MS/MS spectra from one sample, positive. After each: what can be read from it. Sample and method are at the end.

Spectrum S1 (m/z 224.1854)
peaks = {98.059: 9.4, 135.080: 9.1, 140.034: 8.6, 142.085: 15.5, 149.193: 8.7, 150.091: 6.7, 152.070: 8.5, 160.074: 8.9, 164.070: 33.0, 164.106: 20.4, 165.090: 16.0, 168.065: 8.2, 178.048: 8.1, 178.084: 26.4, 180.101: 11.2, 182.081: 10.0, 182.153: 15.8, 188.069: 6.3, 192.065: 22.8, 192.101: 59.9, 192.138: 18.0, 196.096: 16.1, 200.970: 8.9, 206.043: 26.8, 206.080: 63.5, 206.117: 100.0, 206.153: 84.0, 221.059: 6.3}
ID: No annotation. Observed at 163 s.

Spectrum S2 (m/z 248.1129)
peaks = {64.041: 5.6, 111.868: 5.3, 118.945: 5.2, 121.064: (15.5, "C8H9O+ loss of C2H9NO5"), 135.958: 5.3, 150.160: 5.8, 165.066: 5.8, 167.070: (48.3, "C9H11O3+ loss of CH7NO3"), 175.799: 5.2, 185.081: (20.4, "C9H13O4+ loss of CH5NO2"), 188.068: 6.4, 188.105: 5.6, 195.065: (89.2, "C10H11O4+ loss of 2 H2O + NH3"), 202.085: 18.1, 202.121: 12.8, 204.101: 14.9, 206.079: 5.7, 213.075: (100.0, "C10H13O5+ loss of H2O + NH3"), 216.101: 8.0, 220.060: 12.6, 220.097: 10.5, 220.131: 9.7, 230.044: 14.1, 230.081: 33.0, 230.116: 49.2, 230.152: 22.7, 231.064: 9.8, 231.085: (58.0, "C10H15O6+ loss of NH3")}
ID: Likely formula C10H14O6 ([M+NH4]+, ion C10H18NO6+). Observed at 131 s.

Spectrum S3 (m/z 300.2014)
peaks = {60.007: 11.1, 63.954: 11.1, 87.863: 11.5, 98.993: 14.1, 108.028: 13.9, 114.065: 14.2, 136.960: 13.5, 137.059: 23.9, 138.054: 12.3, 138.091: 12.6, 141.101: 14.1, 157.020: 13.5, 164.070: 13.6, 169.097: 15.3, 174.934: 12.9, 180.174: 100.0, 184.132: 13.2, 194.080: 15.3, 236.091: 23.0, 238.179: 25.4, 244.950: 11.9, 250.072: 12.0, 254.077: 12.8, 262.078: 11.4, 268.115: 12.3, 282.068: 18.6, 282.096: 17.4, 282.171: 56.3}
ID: Tentative composition C12H30NO7+. A better scan would help confirm this. Observed at 159 s.

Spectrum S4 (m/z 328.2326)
peaks = {89.059: (72.1, "C4H9O2+"), 107.070: (6.0, "C4H11O3+"), 133.086: (100.0, "C6H13O3+ loss of C8H21NO4"), 134.089: 3.4, 151.096: (4.5, "C6H15O4+ loss of C8H19NO3"), 177.112: (33.8, "C8H17O4+ loss of C6H17NO3"), 178.115: 2.1, 195.122: (9.2, "C8H19O5+ loss of C6H15NO2"), 239.149: (10.9, "C10H23O6+ loss of C4H11NO"), 283.175: (89.5, "C12H27O7+ loss of C2H7N"), 284.178: 7.0}
ID: Likely formula C14H30O7 ([M+NH4]+, ion C14H34NO7+). Class: Organooxygen compounds. Observed at 157 s.
Ranked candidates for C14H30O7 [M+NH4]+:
- CCOCCOCCOCCOCCOCCOCCO: 61%
- something else: 39%

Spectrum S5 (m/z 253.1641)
peaks = {59.049: (25.0, "C3H7O+ loss of C8H18O5"), 89.059: (61.5, "C4H9O2+ loss of C7H16O4"), 103.075: (100.0, "C5H11O2+ (piece *CCOCCOC)"), 125.059: (5.7, "C7H9O2+ loss of C4H16O4"), 133.085: (39.9, "C6H13O3+ loss of C5H12O3"), 137.058: 5.3, 147.080: 6.7, 147.101: (14.7, "C7H15O3+ (piece *CCOCCOCCOC)"), 151.075: (6.7, "C9H11O2+ loss of C2H14O4"), 153.054: 8.8, 165.054: 6.2, 175.075: 7.2, 179.070: 6.8, 179.106: 5.8, 189.090: 21.8, 191.104: 19.3, 193.048: 9.7, 193.086: 21.0, 195.062: 9.3, 207.065: 17.3, 207.101: 33.3, 209.078: 18.1, 217.050: 8.8, 217.086: 16.2, 221.008: 10.7, 235.060: 30.9, 235.094: 45.8, 235.146: 7.3}
ID: Likely 2,5,8,11,14-Pentaoxahexadecan-16-ol, COCCOCCOCCOCCOCCO (C11H24O6, [M+H]+). Class: Organooxygen compounds. A better scan would help confirm this. Observed at 180 s.
Ranked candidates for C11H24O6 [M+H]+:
- 2,5,8,11,14-Pentaoxahexadecan-16-ol, COCCOCCOCCOCCOCCO: 86%
- something else: 14%

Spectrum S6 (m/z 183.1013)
peaks = {93.068: 2.3, 95.047: 3.0, 95.084: 7.6, 99.042: 23.5, 105.032: 3.4, 105.068: 2.1, 109.064: (4.2, "C7H9O+ loss of C3H6O2"), 109.101: (4.8, "C8H13+ loss of C2H2O3"), 113.059: 2.0, 119.085: (7.7, "C9H11+ loss of CH2O2 + H2O"), 123.044: (7.0, "C7H7O2+ loss of C3H8O"), 123.080: (27.0, "C8H11O+ loss of C2H4O2"), 125.059: (8.4, "C7H9O2+ loss of C3H6O"), 127.075: (7.0, "C7H11O2+ loss of C3H4O"), 137.060: (10.0, "C8H9O2+ loss of C2H6O"), 137.096: (19.6, "C9H13O+ loss of CH2O2"), 141.054: (3.5, "C7H9O3+ loss of C3H6"), 141.091: (6.2, "C8H13O2+ loss of C2H2O"), 147.080: (4.5, "C10H11O+ loss of 2 H2O"), 151.039: 4.1, 155.070: (19.3, "C8H11O3+ loss of C2H4"), 155.106: (18.8, "C9H15O2+ loss of CO"), 155.974: 2.3, 159.969: 1.9, 165.054: 54.7, 165.091: (35.9, "C10H13O2+ loss of H2O"), 165.138: 3.9, 183.102: (100.0, "precursor")}
ID: The ion is C10H15O3+. Observed at 165 s.

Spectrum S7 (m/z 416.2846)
peaks = {87.044: 2.6, 89.059: (72.6, "C4H9O2+"), 107.070: (5.8, "C4H11O3+"), 131.070: 2.5, 133.086: (100.0, "C6H13O3+"), 151.096: 2.3, 177.112: (30.9, "C8H17O4+"), 221.138: (4.2, "C10H21O5+ loss of C8H21NO4"), 239.149: 3.9, 283.174: (4.3, "C12H27O7+ loss of C6H15NO2"), 327.201: (6.0, "C14H31O8+ loss of C4H11NO"), 371.226: (21.7, "C16H35O9+ loss of C2H7N")}
ID: Likely formula C18H38O9 ([M+NH4]+, ion C18H42NO9+). Class: Organooxygen compounds. Observed at 187 s.
Ranked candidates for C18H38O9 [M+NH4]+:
- 3,6,9,12,15,18,21,24-octaoxahexacosan-1-ol, CCOCCOCCOCCOCCOCCOCCOCCOCCO: 41%
- something else: 59%

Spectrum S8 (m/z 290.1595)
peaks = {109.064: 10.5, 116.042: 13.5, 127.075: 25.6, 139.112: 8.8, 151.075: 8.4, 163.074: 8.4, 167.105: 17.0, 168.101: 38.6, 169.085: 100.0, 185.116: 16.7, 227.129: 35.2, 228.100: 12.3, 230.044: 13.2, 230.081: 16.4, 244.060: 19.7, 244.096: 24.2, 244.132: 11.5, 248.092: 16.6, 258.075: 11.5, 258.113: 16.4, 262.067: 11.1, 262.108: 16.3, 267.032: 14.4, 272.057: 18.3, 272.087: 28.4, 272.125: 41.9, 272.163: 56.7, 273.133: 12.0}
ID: The ion is C13H24NO6+. A better scan would help confirm this. Observed at 201 s.

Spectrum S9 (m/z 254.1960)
peaks = {59.050: 4.0, 89.059: (14.2, "C4H9O2+ loss of C7H19NO3"), 103.075: (37.2, "C5H11O2+ loss of C6H17NO3"), 121.065: (4.9, "C8H9O+ loss of C3H19NO4"), 133.086: (21.1, "C6H13O3+ loss of C5H15NO2"), 134.071: 6.9, 136.075: 4.0, 147.101: 12.1, 165.111: (4.5, "C7H17O4+ loss of C4H11NO"), 166.085: 3.7, 177.112: (5.1, "C8H17O4+ loss of C3H11NO"), 194.080: 6.6, 194.117: 3.2, 208.062: 4.2, 208.096: 4.3, 208.132: 3.4, 209.138: (100.0, "C9H21O5+ loss of C2H7N"), 212.091: 4.5, 218.082: 4.0, 218.117: 6.3, 222.039: 8.8, 222.076: 5.8, 222.111: 6.8, 226.107: 3.3, 236.056: 5.3, 236.091: 15.6, 236.128: 19.6, 236.163: 10.9}
ID: Likely formula C11H24O5 ([M+NH4]+, ion C11H28NO5+). Observed at 145 s.
Ranked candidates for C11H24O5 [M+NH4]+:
- 1-[2-[2-(2-ethoxyethoxy)ethoxy]ethoxy]-2-methoxyethane, CCOCCOCCOCCOCCOC: 15%
- something else: 85%

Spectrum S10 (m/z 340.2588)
peaks = {209.164: (12.8, "C12H21N2O+ loss of C6H13NO2"), 226.191: 2.2, 227.175: (14.3, "C12H23N2O2+ loss of C6H11NO"), 322.248: (100.0, "C18H32N3O2+ loss of H2O"), 340.259: (95.1, "precursor")}
ID: Likely O=C1CCCCCNC(=O)CCCCCNC(=O)CCCCCN1 (C18H33N3O3, [M+H]+). Class: Lactams. Observed at 199 s.
Ranked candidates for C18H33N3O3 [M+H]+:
- O=C1CCCCCNC(=O)CCCCCNC(=O)CCCCCN1: 75%
- something else: 25%

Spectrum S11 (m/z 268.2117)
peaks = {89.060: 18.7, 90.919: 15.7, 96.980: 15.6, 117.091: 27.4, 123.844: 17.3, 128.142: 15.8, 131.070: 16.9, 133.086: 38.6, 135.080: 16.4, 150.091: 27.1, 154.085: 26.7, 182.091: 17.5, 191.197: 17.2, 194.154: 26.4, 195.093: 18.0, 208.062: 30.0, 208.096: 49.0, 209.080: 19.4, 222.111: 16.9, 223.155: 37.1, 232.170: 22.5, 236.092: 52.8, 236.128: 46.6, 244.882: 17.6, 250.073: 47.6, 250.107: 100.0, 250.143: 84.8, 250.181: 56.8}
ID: Tentative composition C12H30NO5+. A better scan would help confirm this. Observed at 194 s.

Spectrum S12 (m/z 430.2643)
peaks = {87.044: (42.3, "C4H7O2+"), 89.059: (53.3, "C4H9O2+"), 103.039: (100.0, "C4H7O3+"), 107.070: (8.4, "C4H11O3+"), 121.940: 4.1, 131.070: (28.5, "C6H11O3+"), 133.086: (89.9, "C6H13O3+"), 136.077: 4.6, 147.065: (18.8, "C6H11O4+"), 153.054: (4.3, "C8H9O3+"), 157.085: (6.0, "C8H13O3+"), 163.097: (14.3, "C7H15O4+"), 175.096: (20.3, "C8H15O4+"), 177.111: (30.0, "C8H17O4+"), 178.983: 4.6, 184.073: 8.9, 191.091: (10.0, "C8H15O5+"), 202.049: 4.2, 219.123: (7.3, "C10H19O5+"), 227.127: (4.8, "C12H19O4+"), 235.117: (7.3, "C10H19O6+ loss of C8H21NO4"), 245.139: 4.8, 253.165: (8.6, "C11H25O6+ loss of C7H15NO4"), 263.926: 4.4, 335.081: 4.5, 385.207: (10.8, "C16H33O10+ loss of C2H7N"), 388.076: 4.7, 421.992: 4.3}
ID: Tentatively CCOC(=O)COCCOCCOCCOCCOCCOCCOCCO (C18H36O10, [M+NH4]+). Class: Carboxylic acids and derivatives. Observed at 198 s.
Ranked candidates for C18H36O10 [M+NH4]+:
- CCOC(=O)COCCOCCOCCOCCOCCOCCOCCO: 68%
- COC(=O)CCOCCOCCOCCOCCOCCOCCOCCO: 5%
- something else: 27%

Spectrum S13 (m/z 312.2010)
peaks = {89.059: (12.4, "C4H9O2+"), 103.039: (12.2, "C4H7O3+"), 103.075: (24.1, "C5H11O2+"), 108.865: 8.4, 117.054: (100.0, "C5H9O3+ loss of C8H21NO4"), 119.027: 8.4, 133.085: (30.3, "C6H13O3+ loss of C7H17NO4"), 147.102: (24.7, "C7H15O3+ loss of C6H15NO4"), 166.084: 10.7, 180.102: (10.7, "C10H14NO2+ loss of C3H16O5"), 209.139: (11.6, "C9H21O5+ loss of C4H9NO2"), 210.149: (8.7, "C12H20NO2+ loss of CH10O5"), 225.917: 7.8, 230.104: 8.4, 234.075: 8.7, 250.110: 8.7, 252.084: 7.9, 254.139: 8.4, 266.104: 14.9, 267.143: (36.2, "C11H23O7+ loss of C2H7N"), 276.088: 8.4, 276.159: 12.9, 280.081: 10.9, 280.117: 13.7, 280.155: 14.6, 294.100: 45.9, 294.134: 28.4, 294.166: 40.4}
ID: Likely formula C13H26O7 ([M+NH4]+, ion C13H30NO7+). A better scan would help confirm this. Observed at 182 s.
Ranked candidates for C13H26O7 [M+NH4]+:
- CCOCCOCCOCCOCCOCC(=O)OC: 11%
- CCOC(=O)CCOCCOCCOCCOCCO: 7%
- something else: 82%

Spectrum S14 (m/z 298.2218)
peaks = {59.049: (7.4, "C3H7O+"), 89.059: (30.6, "C4H9O2+"), 103.075: (68.9, "C5H11O2+ loss of C8H21NO4"), 107.070: 3.1, 117.054: (5.6, "C5H9O3+ loss of C8H23NO3"), 121.063: 2.8, 133.086: (52.5, "C6H13O3+ loss of C7H19NO3"), 135.079: 2.6, 147.101: (39.3, "C7H15O3+ loss of C6H17NO3"), 165.111: (4.9, "C7H17O4+ loss of C6H15NO2"), 177.112: 13.3, 178.097: 4.7, 184.132: 3.4, 209.138: (5.9, "C9H21O5+ loss of C4H11NO"), 220.095: 2.3, 236.097: 2.2, 238.107: 2.9, 252.158: 2.5, 253.164: (100.0, "C11H25O6+ loss of C2H7N"), 262.142: 2.9, 266.100: 4.4, 266.140: 2.9, 280.017: 6.2, 280.086: 5.9, 280.118: 6.7, 280.152: 10.1, 280.189: 6.2, 298.221: (2.6, "precursor")}
ID: Likely formula C13H28O6 ([M+NH4]+, ion C13H32NO6+). Observed at 179 s.

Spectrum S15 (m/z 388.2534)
peaks = {87.044: 2.8, 89.059: (83.3, "C4H9O2+ (piece *CCOCCO)"), 107.070: (6.3, "C4H11O3+ (piece *OCCOCCO)"), 131.070: 2.3, 133.086: (100.0, "C6H13O3+ (piece *CCOCCOCCO)"), 151.096: 2.5, 177.112: (28.9, "C8H17O4+ (piece *CCOCCOCCOCCO)"), 221.138: 2.5, 239.149: 2.6, 283.174: 3.6, 327.201: 3.9, 371.227: (12.2, "C16H35O9+ loss of NH3")}
ID: Likely Octaethylene glycol, OCCOCCOCCOCCOCCOCCOCCOCCO (C16H34O9, [M+NH4]+). Observed at 187 s.
Ranked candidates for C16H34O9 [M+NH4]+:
- Octaethylene glycol, OCCOCCOCCOCCOCCOCCOCCOCCO: 90%
- something else: 10%

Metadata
Source given for the study: environmental samples
Mass spectrometer: LTQ Orbitrap Elite
Study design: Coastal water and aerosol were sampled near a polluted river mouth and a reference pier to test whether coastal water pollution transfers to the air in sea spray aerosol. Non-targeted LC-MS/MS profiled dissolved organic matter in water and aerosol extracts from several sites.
Run details: latitude and longitude as deposited: 32.54 N, 117.12 W; site: Border Field; method: LC-MS/MS positive mode, LTQ Orbitrap Elite; setting: coastal air; material: aerosol
Study: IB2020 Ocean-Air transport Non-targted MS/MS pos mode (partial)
